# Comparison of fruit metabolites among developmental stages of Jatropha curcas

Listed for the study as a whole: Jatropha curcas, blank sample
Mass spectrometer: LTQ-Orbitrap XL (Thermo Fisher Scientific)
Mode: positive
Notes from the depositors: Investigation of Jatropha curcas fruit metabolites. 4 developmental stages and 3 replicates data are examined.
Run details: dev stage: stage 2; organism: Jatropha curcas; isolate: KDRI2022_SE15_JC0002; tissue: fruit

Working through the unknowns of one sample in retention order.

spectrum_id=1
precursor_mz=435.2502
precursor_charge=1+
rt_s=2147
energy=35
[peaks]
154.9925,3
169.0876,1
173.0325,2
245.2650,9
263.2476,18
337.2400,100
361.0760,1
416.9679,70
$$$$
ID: Tentatively the lipid LPA 18:2 (C21H39O7P, [M+H]+). This scan alone may not settle the call. Estimated probability 0.66.
Fragment ions: 337.2400: C20H33O4+ (loss of CH7O3P)

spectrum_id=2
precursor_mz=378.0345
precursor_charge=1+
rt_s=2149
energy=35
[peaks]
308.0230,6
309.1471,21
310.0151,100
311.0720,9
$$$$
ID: Likely inorganic or metal-containing ion. This scan alone may not settle the call. Estimated probability 0.78.

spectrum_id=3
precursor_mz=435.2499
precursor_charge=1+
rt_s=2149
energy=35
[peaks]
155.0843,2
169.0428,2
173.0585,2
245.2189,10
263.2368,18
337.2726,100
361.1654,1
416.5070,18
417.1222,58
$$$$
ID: Tentatively the lipid LPA 18:2 (C21H39O7P, [M+H]+). This scan alone may not settle the call. Estimated probability 0.66.
Fragment ions: 337.2726: C21H37O3+ (loss of H3PO4); 263.2368: C18H31O+
